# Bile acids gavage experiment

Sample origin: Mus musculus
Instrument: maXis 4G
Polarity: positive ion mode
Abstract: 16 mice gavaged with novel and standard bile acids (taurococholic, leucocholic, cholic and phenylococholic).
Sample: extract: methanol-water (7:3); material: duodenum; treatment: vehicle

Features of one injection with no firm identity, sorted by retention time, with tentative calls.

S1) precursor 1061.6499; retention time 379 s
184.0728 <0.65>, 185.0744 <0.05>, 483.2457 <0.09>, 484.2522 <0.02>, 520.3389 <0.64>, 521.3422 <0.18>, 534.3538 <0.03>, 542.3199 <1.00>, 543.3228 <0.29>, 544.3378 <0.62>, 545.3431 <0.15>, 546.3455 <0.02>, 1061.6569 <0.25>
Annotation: Best ion formula, uncertain: C52H100N2NaO14P2+. Much of the strong signal is not assigned to this ion.

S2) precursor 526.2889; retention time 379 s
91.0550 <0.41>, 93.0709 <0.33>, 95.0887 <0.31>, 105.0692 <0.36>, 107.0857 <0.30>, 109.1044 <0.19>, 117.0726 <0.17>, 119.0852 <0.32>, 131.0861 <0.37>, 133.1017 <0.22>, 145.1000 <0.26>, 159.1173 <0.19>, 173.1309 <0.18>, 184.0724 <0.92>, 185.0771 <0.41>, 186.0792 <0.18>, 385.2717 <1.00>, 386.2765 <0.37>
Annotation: Composition C27H45NO7P+; not identified further. (p = 0.99).
Annotated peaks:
  m/z 91.0550 C7H7+
  m/z 105.0692 C8H9+
  m/z 107.0857 C8H11+
  m/z 119.0852 C9H11+
  m/z 131.0861 C10H11+
  m/z 133.1017 C10H13+
  m/z 159.1173 C12H15+
  m/z 184.0724 C5H15NO4P+

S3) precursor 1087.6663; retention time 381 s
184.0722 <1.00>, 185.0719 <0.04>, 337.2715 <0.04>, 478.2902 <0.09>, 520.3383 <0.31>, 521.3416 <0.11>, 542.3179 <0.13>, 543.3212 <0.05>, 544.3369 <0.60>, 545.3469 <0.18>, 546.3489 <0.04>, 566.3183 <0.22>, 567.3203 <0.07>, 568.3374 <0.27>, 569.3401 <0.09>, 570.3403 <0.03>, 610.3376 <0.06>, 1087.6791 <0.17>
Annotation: Composition C56H101N2O14P2+; not identified further. A better scan would help confirm this. Much of the strong signal is not assigned to this ion.

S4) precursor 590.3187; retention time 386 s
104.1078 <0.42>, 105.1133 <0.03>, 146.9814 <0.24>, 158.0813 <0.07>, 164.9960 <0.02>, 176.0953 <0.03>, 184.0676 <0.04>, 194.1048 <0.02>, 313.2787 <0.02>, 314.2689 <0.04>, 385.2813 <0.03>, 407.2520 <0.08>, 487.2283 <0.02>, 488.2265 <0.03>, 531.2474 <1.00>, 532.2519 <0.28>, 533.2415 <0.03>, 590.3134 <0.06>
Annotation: Tentatively the lipid LPC 22:6 (C30H50NO7P, [M+Na]+). (p = 0.61).
Annotated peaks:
  m/z 104.1078 C5H14NO+
  m/z 146.9814 C2H5NaO4P+
  m/z 158.0813 C7H12NO3+
  m/z 314.2689 C18H36NO3+
  m/z 407.2520 C18H41NaO6P+ loss of C12H9NO
  m/z 531.2474 C27H41NaO7P+ loss of C3H9N

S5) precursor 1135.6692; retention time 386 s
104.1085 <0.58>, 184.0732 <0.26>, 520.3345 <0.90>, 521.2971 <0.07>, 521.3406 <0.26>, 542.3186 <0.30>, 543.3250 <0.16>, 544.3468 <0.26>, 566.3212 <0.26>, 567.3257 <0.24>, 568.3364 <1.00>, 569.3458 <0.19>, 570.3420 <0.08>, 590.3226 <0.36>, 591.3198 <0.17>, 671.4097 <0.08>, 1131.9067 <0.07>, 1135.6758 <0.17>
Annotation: Best ion formula, uncertain: C60H101N2O14P2+. A better scan would help confirm this. Much of the strong signal is not assigned to this ion.

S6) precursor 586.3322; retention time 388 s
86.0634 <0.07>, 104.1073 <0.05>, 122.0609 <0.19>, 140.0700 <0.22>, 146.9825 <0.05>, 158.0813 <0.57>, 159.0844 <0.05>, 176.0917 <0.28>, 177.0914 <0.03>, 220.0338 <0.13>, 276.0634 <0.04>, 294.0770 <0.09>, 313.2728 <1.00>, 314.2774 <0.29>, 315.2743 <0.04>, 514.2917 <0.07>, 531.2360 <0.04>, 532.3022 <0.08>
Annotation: Likely formula C26H52NO11P ([M+H]+, ion C26H53NO11P+). Likely class: Glycerophospholipids. (p = 0.76).
Annotated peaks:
  m/z 104.1073 C5H14NO+
  m/z 122.0609 C7H8NO+
  m/z 140.0700 C7H10NO2+
  m/z 158.0813 C7H12NO3+
  m/z 176.0917 C7H14NO4+
  m/z 313.2728 C19H37O3+
  m/z 514.2917 C26H45NO7P+ loss of H8O4
  m/z 532.3022 C26H47NO8P+ loss of 3 H2O

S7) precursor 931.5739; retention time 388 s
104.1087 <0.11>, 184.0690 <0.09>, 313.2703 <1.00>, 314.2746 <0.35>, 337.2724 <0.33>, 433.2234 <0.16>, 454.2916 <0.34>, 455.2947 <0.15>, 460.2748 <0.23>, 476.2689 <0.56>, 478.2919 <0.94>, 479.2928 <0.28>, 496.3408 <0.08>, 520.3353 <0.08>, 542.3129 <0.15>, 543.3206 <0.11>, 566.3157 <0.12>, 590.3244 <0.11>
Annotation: Best ion formula, uncertain: C44H89N2O14P2+. Another ion of the same compound would help confirm this. (p = 0.87).
Annotated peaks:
  m/z 337.2724 C21H37O3+
  m/z 454.2916 C21H45NO7P+
  m/z 478.2919 C23H45NO7P+
  m/z 543.3206 C25H53O8P2+

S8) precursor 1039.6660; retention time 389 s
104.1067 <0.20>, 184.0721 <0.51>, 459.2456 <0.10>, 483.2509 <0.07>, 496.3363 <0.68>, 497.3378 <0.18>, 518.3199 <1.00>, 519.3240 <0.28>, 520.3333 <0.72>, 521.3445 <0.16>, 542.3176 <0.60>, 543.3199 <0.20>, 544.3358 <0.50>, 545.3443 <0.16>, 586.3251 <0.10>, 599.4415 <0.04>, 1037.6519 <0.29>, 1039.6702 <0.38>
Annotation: Best ion formula, uncertain: C52H101N2O14P2+. A better scan would help confirm this.
